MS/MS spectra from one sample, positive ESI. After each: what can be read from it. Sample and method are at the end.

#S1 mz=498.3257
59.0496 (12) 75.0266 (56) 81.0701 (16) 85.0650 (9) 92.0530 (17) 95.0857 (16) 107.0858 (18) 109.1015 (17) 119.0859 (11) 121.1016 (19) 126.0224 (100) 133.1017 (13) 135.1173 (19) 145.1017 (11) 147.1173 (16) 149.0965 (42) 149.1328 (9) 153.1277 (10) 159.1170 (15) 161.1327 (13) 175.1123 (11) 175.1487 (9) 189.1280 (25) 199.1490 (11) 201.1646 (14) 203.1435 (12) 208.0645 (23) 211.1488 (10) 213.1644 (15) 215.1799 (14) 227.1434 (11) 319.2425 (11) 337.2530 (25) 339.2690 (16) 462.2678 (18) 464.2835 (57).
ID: Tentative composition C27H48NO5S+. Class: Steroids and steroid derivatives. Estimated probability 0.75. Observed at 234 s.
Structure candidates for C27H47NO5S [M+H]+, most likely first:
0.05 CC(CCC(=O)NCCS(C)(=O)=O)C1CCC2C3C(O)CC4CC(O)CCC4(C)C3CCC12C
0.03 CCC1C(O)C2C3CCC(C(C)CCC(=O)NS(C)(=O)=O)C3(C)CCC2C2(C)CCC(O)CC12
0.03 CC(CCC(=O)NCCS(=O)(=O)O)C1CCC2C1(C)CCC1C3(C)CCCCC3CC(O)C12C
0.89 not listed
Fragment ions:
59.0496 C3H7O+
75.0266 C3H7S+
81.0701 C6H9+
85.0650 C5H9O+
92.0530 C3H10NS+
95.0857 C7H11+
107.0858 C8H11+
109.1015 C8H13+
119.0859 C9H11+
121.1016 C9H13+
126.0224 C2H8NO3S+
133.1017 C10H13+
135.1173 C10H15+
145.1017 C11H13+
147.1173 C11H15+
149.0965 C10H13O+
149.1328 C11H17+
153.1277 C10H17O+
159.1170 C12H15+
161.1327 C12H17+
175.1123 C12H15O+
175.1487 C13H19+
189.1280 C13H17O+
199.1490 C15H19+
201.1646 C15H21+
203.1435 C14H19O+
208.0645 C7H14NO4S+
211.1488 C16H19+
213.1644 C16H21+
215.1799 C16H23+
227.1434 C16H19O+
319.2425 C24H31+
337.2530 C24H33O+
339.2690 C24H35O+
464.2835 C26H42NO4S+ loss of CH6O

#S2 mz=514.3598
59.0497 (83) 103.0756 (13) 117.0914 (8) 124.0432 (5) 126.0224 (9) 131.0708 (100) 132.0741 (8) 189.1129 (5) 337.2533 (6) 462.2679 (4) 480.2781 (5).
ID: Tentative composition C24H52NO10+. Estimated probability 0.59. Observed at 235 s.
Fragment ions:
59.0497 C3H7O+
103.0756 C5H11O2+
117.0914 C6H13O2+
131.0708 C6H11O3+
189.1129 C9H17O4+

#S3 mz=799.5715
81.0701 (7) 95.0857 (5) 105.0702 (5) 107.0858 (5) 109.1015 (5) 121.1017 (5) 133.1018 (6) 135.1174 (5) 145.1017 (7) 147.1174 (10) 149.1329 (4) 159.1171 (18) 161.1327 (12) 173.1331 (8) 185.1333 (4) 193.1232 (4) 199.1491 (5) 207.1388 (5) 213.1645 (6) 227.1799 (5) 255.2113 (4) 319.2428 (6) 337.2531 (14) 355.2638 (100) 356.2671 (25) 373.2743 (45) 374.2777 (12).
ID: Tentative composition C48H79O9+. This ion alone may not settle the call. Estimated probability 0.73. Observed at 234 s.
Fragment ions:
81.0701 C6H9+
95.0857 C7H11+
105.0702 C8H9+
107.0858 C8H11+
109.1015 C8H13+
121.1017 C9H13+
133.1018 C10H13+
135.1174 C10H15+
145.1017 C11H13+
147.1174 C11H15+
149.1329 C11H17+
159.1171 C12H15+
161.1327 C12H17+
173.1331 C13H17+
185.1333 C14H17+
193.1232 C12H17O2+
199.1491 C15H19+
207.1388 C13H19O2+
213.1645 C16H21+
227.1799 C17H23+
255.2113 C19H27+
319.2428 C24H31+
337.2531 C24H33O+
355.2638 C24H35O2+
373.2743 C24H37O3+

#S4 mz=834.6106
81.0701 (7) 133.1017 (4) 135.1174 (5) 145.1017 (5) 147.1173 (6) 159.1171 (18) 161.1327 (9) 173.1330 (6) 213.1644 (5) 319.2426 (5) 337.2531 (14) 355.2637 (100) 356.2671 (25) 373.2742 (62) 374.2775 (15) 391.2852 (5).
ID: Tentative composition C48H84NO10+. Estimated probability 0.62. Observed at 232 s.
Fragment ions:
81.0701 C6H9+
133.1017 C10H13+
135.1174 C10H15+
145.1017 C11H13+
147.1173 C11H15+
159.1171 C12H15+
161.1327 C12H17+
173.1330 C13H17+
213.1644 C16H21+
319.2426 C24H31+
337.2531 C24H33O+
355.2637 C24H35O2+
373.2742 C24H37O3+
391.2852 C24H39O4+

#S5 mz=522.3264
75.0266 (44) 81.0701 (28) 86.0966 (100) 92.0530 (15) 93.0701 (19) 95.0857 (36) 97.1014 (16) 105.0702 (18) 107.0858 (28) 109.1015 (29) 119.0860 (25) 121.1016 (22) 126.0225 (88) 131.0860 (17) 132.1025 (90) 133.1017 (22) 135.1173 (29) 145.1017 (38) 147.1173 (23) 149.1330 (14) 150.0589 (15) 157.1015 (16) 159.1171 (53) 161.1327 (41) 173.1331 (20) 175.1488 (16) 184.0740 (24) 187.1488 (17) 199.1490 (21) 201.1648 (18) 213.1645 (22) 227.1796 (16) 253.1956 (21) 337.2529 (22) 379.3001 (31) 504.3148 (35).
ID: Ion formula C29H48NO5S+; adduct and structure open. Class: Steroids and steroid derivatives. A better scan would help confirm this. Estimated probability 0.92. Observed at 242 s.
Fragment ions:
75.0266 C3H7S+
81.0701 C6H9+
86.0966 C5H12N+
92.0530 C3H10NS+
93.0701 C7H9+
95.0857 C7H11+
97.1014 C7H13+
105.0702 C8H9+
107.0858 C8H11+
109.1015 C8H13+
119.0860 C9H11+
121.1016 C9H13+
126.0225 C2H8NO3S+
131.0860 C10H11+
132.1025 C6H14NO2+
133.1017 C10H13+
135.1173 C10H15+
145.1017 C11H13+
147.1173 C11H15+
149.1330 C11H17+
150.0589 C5H12NO2S+
157.1015 C12H13+
159.1171 C12H15+
161.1327 C12H17+
173.1331 C13H17+
175.1488 C13H19+
184.0740 C9H12O4+•
187.1488 C14H19+
199.1490 C15H19+
201.1648 C15H21+
213.1645 C16H21+
227.1796 C17H23+
253.1956 C19H25+
337.2529 C24H33O+
379.3001 C27H39O+
504.3148 C29H46NO4S+ loss of H2O

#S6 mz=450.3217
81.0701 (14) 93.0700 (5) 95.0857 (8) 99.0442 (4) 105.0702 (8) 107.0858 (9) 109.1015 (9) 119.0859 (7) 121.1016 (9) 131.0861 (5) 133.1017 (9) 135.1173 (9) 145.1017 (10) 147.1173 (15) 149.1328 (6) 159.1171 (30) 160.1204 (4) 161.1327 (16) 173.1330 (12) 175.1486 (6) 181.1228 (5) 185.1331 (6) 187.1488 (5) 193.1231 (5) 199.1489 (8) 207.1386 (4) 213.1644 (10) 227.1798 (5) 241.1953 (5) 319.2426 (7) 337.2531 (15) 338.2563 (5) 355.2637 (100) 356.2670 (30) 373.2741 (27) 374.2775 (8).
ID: Ion C26H44NO5+, likely [M+NH4]+ of C26H40O5; structure open. Class: Steroids and steroid derivatives. Estimated probability 0.84. Observed at 229 s.
Structure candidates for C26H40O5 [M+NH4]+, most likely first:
0.10 CC(=O)OC1CCC2(C)C(CC(=O)C3C2CCC2(C)C(C(C)CCC(=O)O)CCC32)C1
0.04 CC(=O)OC1CCC2(C)C(C1)C(=O)CC1C2CCC2(C)C(C(C)CCC(=O)O)CCC12 (in silico)
0.86 not listed
Fragment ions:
81.0701 C6H9+
93.0700 C7H9+
95.0857 C7H11+
99.0442 C5H7O2+
105.0702 C8H9+
107.0858 C8H11+
109.1015 C8H13+
119.0859 C9H11+
121.1016 C9H13+
131.0861 C10H11+
133.1017 C10H13+
135.1173 C10H15+
145.1017 C11H13+
147.1173 C11H15+
149.1328 C11H17+
159.1171 C12H15+
161.1327 C12H17+
173.1330 C13H17+
175.1486 C13H19+
181.1228 C11H17O2+
185.1331 C14H17+
187.1488 C14H19+
193.1231 C12H17O2+
199.1489 C15H19+
207.1386 C13H19O2+
213.1644 C16H21+
227.1798 C17H23+
241.1953 C18H25+
319.2426 C24H31+
337.2531 C24H33O+
355.2637 C24H35O2+ loss of C2H9NO3
373.2741 C24H37O3+ loss of C2H7NO2

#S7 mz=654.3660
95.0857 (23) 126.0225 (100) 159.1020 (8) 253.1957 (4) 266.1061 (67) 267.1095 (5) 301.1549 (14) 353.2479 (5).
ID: Fragments with one fitting formula: 159.1020 C8H15O3+, 95.0857 C7H11+. Observed at 245 s.

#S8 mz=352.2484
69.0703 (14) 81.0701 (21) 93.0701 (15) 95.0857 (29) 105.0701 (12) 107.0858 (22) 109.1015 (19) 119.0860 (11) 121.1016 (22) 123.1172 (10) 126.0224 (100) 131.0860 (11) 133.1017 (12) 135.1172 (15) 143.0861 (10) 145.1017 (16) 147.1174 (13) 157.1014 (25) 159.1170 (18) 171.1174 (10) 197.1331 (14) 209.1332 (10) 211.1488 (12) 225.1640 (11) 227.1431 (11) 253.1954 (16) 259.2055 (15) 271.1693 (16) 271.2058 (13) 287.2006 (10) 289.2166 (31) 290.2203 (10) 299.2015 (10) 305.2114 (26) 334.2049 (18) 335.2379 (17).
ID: Ion C20H34NO4+, likely [M+NH4]+ of C20H30O4; structure open. Estimated probability 0.86. Observed at 242 s.
Structure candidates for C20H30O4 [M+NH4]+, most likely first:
0.11 CC1(C(=O)O)CCCC2(C)C3CCC4CC3(CCC12)CC4C(=O)O
0.04 Agathic acid, C=C1CCC2C(C)(C(=O)O)CCCC2(C)C1CCC(C)=CC(=O)O
0.85 not listed
Fragment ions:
69.0703 C5H9+
81.0701 C6H9+
93.0701 C7H9+
95.0857 C7H11+
105.0701 C8H9+
107.0858 C8H11+
109.1015 C8H13+
119.0860 C9H11+
121.1016 C9H13+
123.1172 C9H15+
131.0860 C10H11+
133.1017 C10H13+
135.1172 C10H15+
143.0861 C11H11+
145.1017 C11H13+
147.1174 C11H15+
157.1014 C12H13+
159.1170 C12H15+
171.1174 C13H15+
225.1640 C17H21+
253.1954 C19H25+ loss of CH9NO4
259.2055 C18H27O+ loss of C2H7NO3
271.1693 C18H23O2+ loss of C2H11NO2
271.2058 C19H27O+ loss of CH7NO3
287.2006 C19H27O2+ loss of CH7NO2
289.2166 C19H29O2+ loss of CH5NO2
299.2015 C20H27O2+ loss of 2 H2O + NH3
305.2114 C19H29O3+ loss of CH5NO

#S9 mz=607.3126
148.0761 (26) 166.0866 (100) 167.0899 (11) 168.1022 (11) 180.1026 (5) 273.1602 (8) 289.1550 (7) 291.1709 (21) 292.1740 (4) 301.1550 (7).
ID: Ion C33H43N4O7+, likely [M+H]+ of C33H42N4O7; structure open. Class: Tetrapyrroles and derivatives. Estimated probability 0.70. Observed at 244 s.
Fragment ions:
148.0761 C9H10NO+
166.0866 C9H12NO2+
168.1022 C9H14NO2+
180.1026 C10H14NO2+
273.1602 C16H21N2O2+
289.1550 C16H21N2O3+
291.1709 C16H23N2O3+
301.1550 C17H21N2O3+

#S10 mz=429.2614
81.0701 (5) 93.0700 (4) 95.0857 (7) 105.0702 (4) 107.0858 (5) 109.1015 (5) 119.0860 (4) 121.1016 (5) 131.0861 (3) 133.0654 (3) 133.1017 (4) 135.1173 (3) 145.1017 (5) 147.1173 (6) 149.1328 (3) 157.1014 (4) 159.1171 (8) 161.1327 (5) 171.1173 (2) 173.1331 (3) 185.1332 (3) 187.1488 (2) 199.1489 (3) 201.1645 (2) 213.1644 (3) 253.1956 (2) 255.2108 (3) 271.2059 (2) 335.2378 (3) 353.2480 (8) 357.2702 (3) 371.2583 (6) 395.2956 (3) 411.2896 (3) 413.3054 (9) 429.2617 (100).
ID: Ion C24H38NaO5+, likely [M+Na]+ of C24H38O5; structure open. Class: Steroids and steroid derivatives. Estimated probability 0.97. Observed at 238 s.
Structure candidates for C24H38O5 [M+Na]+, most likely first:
0.09 3alpha,6beta,7beta-Trihydroxy-5beta-chol-22-en-24-oic Acid, CC(C=CC(=O)O)C1CCC2C3C(O)C(O)C4CC(O)CCC4(C)C3CCC12C
0.09 7-Ketodeoxycholic acid, CC(CCC(=O)O)C1CCC2C3C(=O)CC4CC(O)CCC4(C)C3CC(O)C12C
0.82 not listed
Fragment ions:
81.0701 C6H9+
93.0700 C7H9+
95.0857 C7H11+
105.0702 C8H9+
107.0858 C8H11+
109.1015 C8H13+
119.0860 C9H11+
121.1016 C9H13+
131.0861 C10H11+
133.0654 C9H9O+
133.1017 C10H13+
135.1173 C10H15+
145.1017 C11H13+
147.1173 C11H15+
149.1328 C11H17+
157.1014 C12H13+
159.1171 C12H15+
161.1327 C12H17+
171.1173 C13H15+
173.1331 C13H17+
185.1332 C14H17+
187.1488 C14H19+
199.1489 C15H19+
201.1645 C15H21+
213.1644 C16H21+
253.1956 C19H25+
255.2108 C19H27+
271.2059 C19H27O+
335.2378 C24H31O+ loss of H7NaO4
353.2480 C24H33O2+ loss of H5NaO3
371.2583 C24H35O3+ loss of H3NaO2
429.2617 C24H38NaO5+ (precursor)

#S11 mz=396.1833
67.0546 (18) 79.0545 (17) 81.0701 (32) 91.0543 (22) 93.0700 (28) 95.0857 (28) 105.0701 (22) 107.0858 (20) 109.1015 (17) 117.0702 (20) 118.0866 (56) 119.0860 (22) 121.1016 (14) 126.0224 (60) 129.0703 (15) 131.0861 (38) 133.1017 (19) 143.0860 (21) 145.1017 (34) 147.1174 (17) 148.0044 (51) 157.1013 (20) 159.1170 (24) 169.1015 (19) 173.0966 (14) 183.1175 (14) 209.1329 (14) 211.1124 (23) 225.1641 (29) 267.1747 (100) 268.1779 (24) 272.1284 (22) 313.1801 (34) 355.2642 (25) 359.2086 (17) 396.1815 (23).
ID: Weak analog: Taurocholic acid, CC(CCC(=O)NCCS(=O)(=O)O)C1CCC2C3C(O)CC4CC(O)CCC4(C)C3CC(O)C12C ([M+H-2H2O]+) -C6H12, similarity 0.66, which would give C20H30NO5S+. Fragments with one fitting formula: 169.1015 C13H13+, 159.1170 C12H15+, 157.1013 C12H13+, 147.1174 C11H15+, 145.1017 C11H13+, 143.0860 C11H11+, 133.1017 C10H13+, 131.0861 C10H11+, 129.0703 C10H9+, 121.1016 C9H13+, 119.0860 C9H11+, 118.0866 C5H12NO2+, 117.0702 C9H9+, 109.1015 C8H13+, 107.0858 C8H11+, 105.0701 C8H9+, 95.0857 C7H11+, 93.0700 C7H9+, 91.0543 C7H7+, 81.0701 C6H9+, 79.0545 C6H7+, 67.0546 C5H7+. Commonly read as 91.0543 (benzyl or tropylium), though other structures fit. Observed at 239 s.

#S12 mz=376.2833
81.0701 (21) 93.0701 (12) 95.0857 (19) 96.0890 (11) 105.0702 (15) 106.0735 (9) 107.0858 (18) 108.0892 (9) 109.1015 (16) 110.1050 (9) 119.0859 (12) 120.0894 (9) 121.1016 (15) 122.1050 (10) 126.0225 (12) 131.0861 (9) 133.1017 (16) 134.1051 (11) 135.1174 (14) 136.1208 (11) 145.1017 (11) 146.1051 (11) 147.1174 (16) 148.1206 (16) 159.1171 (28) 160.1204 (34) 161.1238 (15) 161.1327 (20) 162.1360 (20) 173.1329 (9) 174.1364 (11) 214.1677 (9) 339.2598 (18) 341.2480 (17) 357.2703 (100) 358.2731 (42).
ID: Tentative composition C23H38NO3+. Observed at 233 s.

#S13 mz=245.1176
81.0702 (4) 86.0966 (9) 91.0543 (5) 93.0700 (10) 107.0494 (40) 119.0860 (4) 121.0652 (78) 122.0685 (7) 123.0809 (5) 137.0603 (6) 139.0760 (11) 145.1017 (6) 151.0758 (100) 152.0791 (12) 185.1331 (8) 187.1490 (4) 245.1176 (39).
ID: [M+H]+ of C15H16O3; probably Batatasin IV, COc1cc(O)cc(CCc2ccccc2O)c1 or a near isomer. Class: Stilbenes. Estimated probability 0.83. Observed at 232 s.
Structure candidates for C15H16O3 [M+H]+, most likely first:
0.41 Batatasin IV, COc1cc(O)cc(CCc2ccccc2O)c1
0.23 COc1cc(O)cc(CCc2ccc(O)cc2)c1
0.09 batatasin III, COc1cc(O)cc(CCc2cccc(O)c2)c1
0.27 not listed
Fragment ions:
81.0702 C6H9+
91.0543 C7H7+
93.0700 C7H9+
107.0494 C7H7O+
119.0860 C9H11+
121.0652 C8H9O+
123.0809 C8H11O+
137.0603 C8H9O2+
139.0760 C8H11O2+
145.1017 C11H13+
151.0758 C9H11O2+ loss of C6H6O
245.1176 C15H17O3+ (precursor)

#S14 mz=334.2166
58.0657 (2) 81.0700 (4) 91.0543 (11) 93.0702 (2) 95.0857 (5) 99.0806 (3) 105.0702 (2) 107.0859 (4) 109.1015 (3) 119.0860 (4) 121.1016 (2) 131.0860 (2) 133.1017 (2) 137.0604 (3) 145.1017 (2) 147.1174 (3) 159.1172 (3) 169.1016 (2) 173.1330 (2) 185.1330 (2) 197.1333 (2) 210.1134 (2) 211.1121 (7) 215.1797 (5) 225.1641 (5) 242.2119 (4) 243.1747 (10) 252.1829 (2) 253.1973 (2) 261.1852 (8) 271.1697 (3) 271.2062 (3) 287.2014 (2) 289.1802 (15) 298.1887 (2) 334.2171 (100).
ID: Fragments with one fitting formula: 173.1330 C13H17+, 169.1016 C13H13+, 159.1172 C12H15+, 147.1174 C11H15+, 145.1017 C11H13+, 133.1017 C10H13+, 131.0860 C10H11+, 121.1016 C9H13+, 119.0860 C9H11+, 109.1015 C8H13+, 107.0859 C8H11+, 105.0702 C8H9+, 99.0806 C6H11O+, 95.0857 C7H11+, 93.0702 C7H9+, 91.0543 C7H7+, 81.0700 C6H9+, 58.0657 C3H8N+. Commonly read as 91.0543 (benzyl or tropylium), though other structures fit. Observed at 229 s.

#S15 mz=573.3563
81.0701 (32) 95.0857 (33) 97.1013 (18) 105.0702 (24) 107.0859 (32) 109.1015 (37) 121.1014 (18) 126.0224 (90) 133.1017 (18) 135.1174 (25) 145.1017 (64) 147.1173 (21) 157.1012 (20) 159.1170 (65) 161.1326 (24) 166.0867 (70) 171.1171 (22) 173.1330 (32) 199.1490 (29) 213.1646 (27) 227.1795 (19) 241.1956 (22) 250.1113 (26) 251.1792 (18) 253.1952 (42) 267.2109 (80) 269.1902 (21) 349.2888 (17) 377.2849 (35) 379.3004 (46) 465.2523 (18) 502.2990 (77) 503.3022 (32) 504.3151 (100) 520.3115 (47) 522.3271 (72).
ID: Ion C29H53N2O7S+, likely [M+NH4]+ of C29H49NO7S; structure open. Class: Steroids and steroid derivatives. Estimated probability 0.94. Observed at 239 s.
Fragment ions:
81.0701 C6H9+
95.0857 C7H11+
97.1013 C7H13+
105.0702 C8H9+
107.0859 C8H11+
109.1015 C8H13+
121.1014 C9H13+
126.0224 C2H8NO3S+
133.1017 C10H13+
135.1174 C10H15+
145.1017 C11H13+
147.1173 C11H15+
157.1012 C12H13+
159.1170 C12H15+
161.1326 C12H17+
166.0867 C9H12NO2+
171.1171 C13H15+
173.1330 C13H17+
199.1490 C15H19+
213.1646 C16H21+
227.1795 C17H23+
241.1956 C18H25+
250.1113 C10H20NO4S+
253.1952 C19H25+
267.2109 C20H27+
269.1902 C19H25O+
502.2990 C29H44NO4S+ loss of H9NO3
520.3115 C29H46NO5S+ loss of 2 H2O + NH3

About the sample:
Organism: Mus musculus
Instrument: Q Exactive
Study design: Fecal samples from additional Ldlr-/- mice were collected over time to study how diet and intermittent hypoxia and hypercapnia affect the gut metabolome, especially microbial conjugated bile acids. The design is longitudinal with repeated fecal sampling per mouse.
Run details: material: feces
Study: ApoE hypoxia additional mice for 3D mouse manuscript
